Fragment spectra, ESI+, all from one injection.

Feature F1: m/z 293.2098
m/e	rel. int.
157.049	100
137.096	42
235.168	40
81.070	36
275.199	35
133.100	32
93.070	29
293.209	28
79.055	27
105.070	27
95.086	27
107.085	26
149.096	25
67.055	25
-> Ion formula C18H29O3+; adduct and structure open. Possibly formed in the source. Confidence 0.93. RT = 9.8 min.
Fragment ions: 67.055 C5H7+; 79.055 C6H7+; 81.070 C6H9+; 93.070 C7H9+; 95.086 C7H11+ (loss of C11H18O3); 105.070 C8H9+ (loss of C10H20O3); 107.085 C8H11+ (loss of C10H18O3); 133.100 C10H13+ (loss of C8H16O3); 137.096 C9H13O+ (loss of C9H16O2); 149.096 C10H13O+ (loss of C8H16O2); 235.168 C15H23O2+ (loss of C3H6O); 275.199 C18H27O2+ (loss of H2O); 293.209 C18H29O3+ (precursor)

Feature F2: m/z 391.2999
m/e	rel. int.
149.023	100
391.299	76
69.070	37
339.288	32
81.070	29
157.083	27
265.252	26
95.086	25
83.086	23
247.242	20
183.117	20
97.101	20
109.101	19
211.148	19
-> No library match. No confident formula. Small ions: 109.101 C8H13+, 97.101 C7H13+, 95.086 C7H11+, 83.086 C6H11+, 81.070 C6H9+, 69.070 C5H9+. RT = 9.8 min

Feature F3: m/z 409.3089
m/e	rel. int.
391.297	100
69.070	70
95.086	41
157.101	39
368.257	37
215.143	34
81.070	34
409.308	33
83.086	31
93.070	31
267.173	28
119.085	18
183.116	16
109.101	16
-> Ion formula probably C28H41O2+. Confidence 0.59. RT = 9.8 min.
Chance of each structure: 0.21 Ganodermaside B, CC(C)C(C)C=CC(C)C1CC(O)C2=C3C=CC4=CC(=O)CCC4(C)C3CCC21C as [M+H]+; 0.08 5,8-Epidioxyergosta-6,9(11),22-trien-3-ol, CC(C)C(C)C=CC(C)C1CCC2C34C=CC5(CC(O)CCC5(C)C3=CCC12C)OO4 as [M+H-H2O]+; 0.06 CC(C)C(C)C=CC(C)(O)C1CCC2=C3C=CC4=CC(=O)CCC4(C)C3CCC21C as [M+H]+; 0.05 23r-hydroxy-(20z,24r)-ergosta-4,6,8(14),20(22)-tetraen3-one, CC(=CC(O)C(C)C(C)C)C1CCC2=C3C=CC4=CC(=O)CCC4(C)C3CCC21C as [M+H]+; 0.60 other
Fragment ions: 69.070 C5H9+; 81.070 C6H9+; 83.086 C6H11+; 93.070 C7H9+; 95.086 C7H11+; 109.101 C8H13+; 119.085 C9H11+; 157.101 C12H13+; 183.116 C14H15+; 215.143 C15H19O+ (loss of C13H22O); 409.308 C28H41O2+ (precursor)

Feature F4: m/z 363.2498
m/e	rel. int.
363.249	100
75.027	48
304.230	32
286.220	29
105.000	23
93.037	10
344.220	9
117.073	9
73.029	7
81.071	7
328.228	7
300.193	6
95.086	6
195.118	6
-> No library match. No confident formula. Small ions: 95.086 C7H11+, 73.029 C3H5O2+. RT = 9.9 min

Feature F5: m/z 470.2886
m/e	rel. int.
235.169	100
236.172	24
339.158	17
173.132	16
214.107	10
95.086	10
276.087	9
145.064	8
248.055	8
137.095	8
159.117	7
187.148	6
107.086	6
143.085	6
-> Ion formula probably C28H40NO5+. Confidence 0.62. RT = 9.9 min.
Chance of each structure for C28H36O5 [M+NH4]+: 0.14 Nimonol, CC(=O)OC1C(O)C2C(C)(C)C(=O)C=CC2(C)C2CCC3(C)C(=CCC3c3ccoc3)C12C; 0.86 other
Fragment ions: 95.086 C7H11+; 107.086 C8H11+; 137.095 C9H13O+; 143.085 C11H11+; 145.064 C10H9O+; 159.117 C12H15+; 173.132 C13H17+; 187.148 C14H19+; 214.107 C10H16NO4+; 235.169 C15H23O2+; 248.055 C12H10NO5+; 276.087 C14H14NO5+ (loss of C14H26); 339.158 C21H23O4+ (loss of C7H17NO)

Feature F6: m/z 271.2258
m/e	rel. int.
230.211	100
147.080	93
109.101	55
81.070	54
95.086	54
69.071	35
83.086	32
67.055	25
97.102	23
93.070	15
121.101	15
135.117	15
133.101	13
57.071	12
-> C16H31O3+; most likely C16H30O3 as [M+H]+. No structure assigned. Confidence 0.80. RT = 9.9 min.
Fragment ions: 57.071 C4H9+; 67.055 C5H7+; 69.071 C5H9+; 81.070 C6H9+ (loss of C10H22O3); 83.086 C6H11+ (loss of C10H20O3); 93.070 C7H9+ (loss of C9H22O3); 95.086 C7H11+ (loss of C9H20O3); 97.102 C7H13+ (loss of C9H18O3); 109.101 C8H13+ (loss of C8H18O3); 121.101 C9H13+ (loss of C7H18O3); 133.101 C10H13+ (loss of C6H18O3); 135.117 C10H15+ (loss of C6H16O3)

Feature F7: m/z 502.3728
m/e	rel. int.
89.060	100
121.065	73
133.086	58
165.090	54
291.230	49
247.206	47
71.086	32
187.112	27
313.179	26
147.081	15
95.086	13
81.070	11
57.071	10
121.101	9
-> [M+NH4]+ of C27H48O7; a weak lead is CCCCCCCCCc1ccc(OCCOCCOCCOCCOCCOCCO)cc1 or something close to it. Class: Phenol ethers. Confidence 0.52. RT = 9.9 min.
Chance of each structure for C27H48O7 [M+NH4]+: 0.41 CCCCCCCCCc1ccc(OCCOCCOCCOCCOCCOCCO)cc1; 0.15 CCCCCCC(C)(C)c1ccc(OCCOCCOCCOCCOCCOCCO)cc1; 0.05 CCCCCCCCCc1ccccc1OCCOCCOCCOCCOCCOCCO; 0.39 other
Fragment ions: 57.071 C4H9+; 71.086 C5H11+; 81.070 C6H9+; 95.086 C7H11+; 121.065 C8H9O+; 121.101 C9H13+; 147.081 C10H11O+; 165.090 C10H13O2+; 187.112 C13H15O+; 247.206 C17H27O+

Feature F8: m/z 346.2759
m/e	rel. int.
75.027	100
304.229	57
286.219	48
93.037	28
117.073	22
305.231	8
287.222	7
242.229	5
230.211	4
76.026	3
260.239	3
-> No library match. Tentative formulas, best first: C19H40NO2S+ (79% of fragment height). Mass differences fit C3H6 to 304.229. RT = 9.9 min

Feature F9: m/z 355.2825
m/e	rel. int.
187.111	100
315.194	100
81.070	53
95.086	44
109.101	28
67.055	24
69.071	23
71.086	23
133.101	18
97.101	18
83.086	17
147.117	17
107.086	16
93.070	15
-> C21H39O4+; most likely C21H38O4 as [M+H]+. No structure assigned. Confidence 0.70. RT = 9.9 min.
Fragment ions: 67.055 C5H7+; 69.071 C5H9+; 71.086 C5H11+; 81.070 C6H9+; 83.086 C6H11+; 93.070 C7H9+; 95.086 C7H11+; 97.101 C7H13+; 107.086 C8H11+; 109.101 C8H13+; 133.101 C10H13+; 147.117 C11H15+; 187.111 C13H15O+ (loss of C8H24O3)

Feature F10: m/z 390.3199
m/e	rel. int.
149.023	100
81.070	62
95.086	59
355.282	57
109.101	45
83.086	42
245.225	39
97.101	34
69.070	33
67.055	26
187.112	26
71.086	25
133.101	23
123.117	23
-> C21H44NO5+; most likely C21H40O5 as [M+NH4]+. No structure assigned. Confidence 0.94. RT = 10.0 min.
Fragment ions: 67.055 C5H7+; 69.070 C5H9+; 71.086 C5H11+; 81.070 C6H9+; 83.086 C6H11+; 95.086 C7H11+; 97.101 C7H13+; 109.101 C8H13+; 123.117 C9H15+; 133.101 C10H13+; 187.112 C13H15O+; 245.225 C18H29+ (loss of C3H15NO5)

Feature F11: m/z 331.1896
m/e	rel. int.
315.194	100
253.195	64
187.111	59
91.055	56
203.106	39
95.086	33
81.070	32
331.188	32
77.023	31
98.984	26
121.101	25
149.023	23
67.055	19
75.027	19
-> Ion formula C20H27O4+; adduct and structure open. Confidence 0.99. RT = 10.0 min.
Fragment ions: 67.055 C5H7+; 77.023 C2H5O3+; 81.070 C6H9+; 91.055 C7H7+; 95.086 C7H11+; 121.101 C9H13+; 149.023 C8H5O3+ (loss of C12H22O); 187.111 C13H15O+ (loss of C7H12O3); 203.106 C13H15O2+ (loss of C7H12O2); 253.195 C19H25+ (loss of CH2O4); 331.188 C20H27O4+ (precursor)

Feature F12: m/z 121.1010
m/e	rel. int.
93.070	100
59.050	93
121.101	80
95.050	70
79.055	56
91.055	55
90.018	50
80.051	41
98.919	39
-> Ion formula C9H13+; adduct and structure open. RT = 10.0 min

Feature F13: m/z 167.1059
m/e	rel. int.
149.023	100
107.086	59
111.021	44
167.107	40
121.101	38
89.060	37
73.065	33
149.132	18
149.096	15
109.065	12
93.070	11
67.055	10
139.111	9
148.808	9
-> C10H15O2+; most likely C10H14O2 as [M+H]+. No structure assigned. Confidence 0.93. RT = 10.0 min.
Chance of each structure for C10H14O2 [M+H]+: 0.10 C=C(C)C1CC(=O)C2(C)OC2C1; 0.05 3a,6-dimethyl-3,4,5,7a-tetrahydro-1-benzofuran-2-one, CC1=CC2OC(=O)CC2(C)CC1; 0.03 Nepetalactone, CC1=COC(=O)C2C(C)CCC12; 0.82 other
Fragment ions: 67.055 C5H7+ (loss of C5H8O2); 73.065 C4H9O+ (loss of C6H6O); 93.070 C7H9+ (loss of C3H6O2); 107.086 C8H11+ (loss of C2H4O2); 109.065 C7H9O+ (loss of C3H6O); 121.101 C9H13+ (loss of CH2O2); 139.111 C9H15O+ (loss of CO); 149.096 C10H13O+ (loss of H2O); 167.107 C10H15O2+ (precursor)

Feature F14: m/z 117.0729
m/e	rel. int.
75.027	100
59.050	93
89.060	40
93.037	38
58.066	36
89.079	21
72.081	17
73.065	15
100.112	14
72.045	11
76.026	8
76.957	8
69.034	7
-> Ion formula probably C6H13S+. This scan alone may not settle the call. Some main peaks are unassigned, so the spectrum may be mixed. RT = 10.1 min

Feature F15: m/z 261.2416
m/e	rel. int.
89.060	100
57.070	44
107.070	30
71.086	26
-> [M+H]+ of C15H32O3; probably 2-(2-undecoxyethoxy)ethanol, CCCCCCCCCCCOCCOCCO or a near isomer. Confidence 0.73. RT = 10.1 min.
Chance of each structure for C15H32O3 [M+H]+: 0.73 2-(2-undecoxyethoxy)ethanol, CCCCCCCCCCCOCCOCCO; 0.27 other
Fragment ions: 57.070 C4H9+; 71.086 C5H11+ (loss of C10H22O3); 107.070 C4H11O3+ (loss of C11H22)

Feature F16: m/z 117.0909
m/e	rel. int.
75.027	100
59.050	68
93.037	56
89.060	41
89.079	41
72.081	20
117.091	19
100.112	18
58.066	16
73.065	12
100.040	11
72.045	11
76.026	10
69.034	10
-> Ion formula C6H13O2+; adduct and structure open. This scan alone may not settle the call. Some main peaks are unassigned, so the spectrum may be mixed. RT = 10.1 min

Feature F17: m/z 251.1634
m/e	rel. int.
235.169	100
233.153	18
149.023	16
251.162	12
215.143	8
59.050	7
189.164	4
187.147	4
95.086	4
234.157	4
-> Ion formula C15H23O3+; adduct and structure open. RT = 10.1 min

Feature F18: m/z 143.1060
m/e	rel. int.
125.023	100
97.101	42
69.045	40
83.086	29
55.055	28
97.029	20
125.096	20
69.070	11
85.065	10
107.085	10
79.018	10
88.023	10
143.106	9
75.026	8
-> C8H15O2+; most likely C8H14O2 as [M+H]+. No structure assigned. RT = 10.1 min

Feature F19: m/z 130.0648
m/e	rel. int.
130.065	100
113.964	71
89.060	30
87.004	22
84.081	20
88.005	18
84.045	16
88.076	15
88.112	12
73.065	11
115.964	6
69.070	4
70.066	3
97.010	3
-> Ion formula probably C9H8N+. Possibly formed in the source. Some main peaks are unassigned, so the spectrum may be mixed. RT = 10.2 min

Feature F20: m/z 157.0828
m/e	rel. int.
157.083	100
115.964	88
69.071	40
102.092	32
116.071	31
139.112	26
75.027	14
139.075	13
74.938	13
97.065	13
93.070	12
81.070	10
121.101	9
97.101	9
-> Ion formula probably C6H14NaO3+. This ion alone may not settle the call. Some main peaks are unassigned, so the spectrum may be mixed. RT = 10.2 min

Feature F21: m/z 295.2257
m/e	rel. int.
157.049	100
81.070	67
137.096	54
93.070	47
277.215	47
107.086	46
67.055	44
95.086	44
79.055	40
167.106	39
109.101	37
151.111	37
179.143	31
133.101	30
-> C18H31O3+; most likely C18H30O3 as [M+H]+. No structure assigned. Class: Fatty Acyls. Confidence 0.82. RT = 10.2 min.
Fragment ions: 67.055 C5H7+; 79.055 C6H7+; 81.070 C6H9+; 93.070 C7H9+; 95.086 C7H11+; 107.086 C8H11+ (loss of C10H20O3); 109.101 C8H13+ (loss of C10H18O3); 133.101 C10H13+ (loss of C8H18O3); 137.096 C9H13O+ (loss of C9H18O2); 151.111 C10H15O+ (loss of C8H16O2); 167.106 C10H15O2+ (loss of C8H16O); 179.143 C12H19O+ (loss of C6H12O2); 277.215 C18H29O2+ (loss of H2O)

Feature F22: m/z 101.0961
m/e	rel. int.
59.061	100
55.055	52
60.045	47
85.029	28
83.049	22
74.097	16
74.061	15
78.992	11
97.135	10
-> Ion formula probably C6H13O+. Some main peaks are unassigned, so the spectrum may be mixed. RT = 10.2 min

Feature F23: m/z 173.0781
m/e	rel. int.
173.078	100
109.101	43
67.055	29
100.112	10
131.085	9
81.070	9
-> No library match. No confident formula. RT = 10.2 min

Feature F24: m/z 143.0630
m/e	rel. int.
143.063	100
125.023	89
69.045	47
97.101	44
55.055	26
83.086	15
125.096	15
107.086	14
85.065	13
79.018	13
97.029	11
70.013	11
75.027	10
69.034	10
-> Ion formula probably C6H11N2S+. The call may need more than this one scan. RT = 10.2 min

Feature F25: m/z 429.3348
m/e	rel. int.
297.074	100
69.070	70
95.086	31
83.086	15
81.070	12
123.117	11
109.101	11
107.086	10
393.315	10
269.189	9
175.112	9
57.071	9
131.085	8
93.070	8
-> C28H45O3+; most likely C28H44O3 as [M+H]+. No structure assigned. Confidence 0.91. RT = 10.2 min.
Chance of each structure for C28H44O3 [M+H]+: 0.30 Ergosterol peroxide, CC(C)C(C)C=CC(C)C1CCC2C1(C)CCC1C23C=CC2(CC(O)CCC12C)OO3; 0.12 CC(C)C(C)C=CC(C)C1CCC2C3=CC(O)C45CC(O)CCC4(C)C3(CCC21C)O5; 0.11 3beta,5alpha-dihydroxyergosta-7,22-dien-6-one, CC(C)C(C)C=CC(C)C1CCC2C3=CC(=O)C4(O)CC(O)CCC4(C)C3CCC21C; 0.47 other
Fragment ions: 57.071 C4H9+; 69.070 C5H9+; 81.070 C6H9+; 83.086 C6H11+; 93.070 C7H9+; 95.086 C7H11+; 107.086 C8H11+; 109.101 C8H13+; 123.117 C9H15+; 131.085 C10H11+; 175.112 C12H15O+; 393.315 C28H41O+ (loss of 2 H2O)

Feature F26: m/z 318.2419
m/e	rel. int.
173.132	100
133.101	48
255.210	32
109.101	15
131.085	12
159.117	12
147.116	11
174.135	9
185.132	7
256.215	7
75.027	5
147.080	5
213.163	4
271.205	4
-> [M+NH4]+ of C20H28O2; a weak lead is dehydroabietic acid, CC(C)c1ccc2c(c1)CCC1C(C)(C(=O)O)CCCC21C or something close to it. Class: Prenol lipids. Confidence 0.55. RT = 10.2 min.
Chance of each structure for C20H28O2 [M+NH4]+: 0.33 dehydroabietic acid, CC(C)c1ccc2c(c1)CCC1C(C)(C(=O)O)CCCC21C; 0.11 CC(C)c1ccc2c(c1)CCC1C(C)(OC=O)CCCC21C; 0.03 CC(C)c1ccc2c(c1)CCC1C2(C)CCC(O)C1(C)C=O; 0.53 other
Fragment ions: 109.101 C8H13+; 131.085 C10H11+ (loss of C10H21NO2); 133.101 C10H13+ (loss of C10H19NO2); 147.080 C10H11O+ (loss of C10H21NO); 147.116 C11H15+ (loss of C9H17NO2); 159.117 C12H15+ (loss of C8H17NO2); 173.132 C13H17+ (loss of C7H15NO2); 185.132 C14H17+ (loss of C6H15NO2); 213.163 C16H21+ (loss of C4H11NO2); 255.210 C19H27+ (loss of CH5NO2)

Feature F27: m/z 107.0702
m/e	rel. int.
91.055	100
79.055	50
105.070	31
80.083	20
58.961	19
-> Ion formula C4H11O3+; adduct and structure open. This scan alone may not settle the call. Some main peaks are unassigned, so the spectrum may be mixed. RT = 10.2 min

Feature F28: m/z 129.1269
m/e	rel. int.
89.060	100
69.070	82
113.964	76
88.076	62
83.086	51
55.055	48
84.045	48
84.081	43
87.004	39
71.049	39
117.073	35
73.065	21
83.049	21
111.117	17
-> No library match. No confident formula. Mass differences fit H2O to 111.117, C2H6O to 83.086, C4H8 to 73.065. Small ions: 111.117 C8H15+, 84.081 C5H10N+, 83.086 C6H11+, 73.065 C4H9O+, 71.049 C4H7O+, 69.070 C5H9+, 55.055 C4H7+. Commonly read as 84.081 (lysine or pipecolate immonium), though other structures fit. RT = 10.3 min

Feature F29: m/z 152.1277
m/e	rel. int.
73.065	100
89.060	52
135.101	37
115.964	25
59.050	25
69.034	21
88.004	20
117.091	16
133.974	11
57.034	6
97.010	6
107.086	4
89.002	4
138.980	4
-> Likely 2-(2-Ethoxyethoxy)ethanol, CCOCCOCCO (C6H14O3, [M+NH4]+). Class: Organooxygen compounds. Confidence 0.78. RT = 10.3 min.
Chance of each structure for C6H14O3 [M+NH4]+: 0.78 2-(2-Ethoxyethoxy)ethanol, CCOCCOCCO; 0.22 other
Fragment ions: 57.034 C3H5O+ (loss of C3H13NO2); 59.050 C3H7O+ (loss of C3H11NO2); 69.034 C4H5O+ (loss of C2H13NO2); 73.065 C4H9O+ (*CCOCC); 89.060 C4H9O2+ (loss of C2H9NO); 117.091 C6H13O2+ (loss of H2O + NH3); 135.101 C6H15O3+ (loss of NH3)

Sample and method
Organisms in the study include: Bacteria, Fungi
Acquired on: Q Exactive Plus
Run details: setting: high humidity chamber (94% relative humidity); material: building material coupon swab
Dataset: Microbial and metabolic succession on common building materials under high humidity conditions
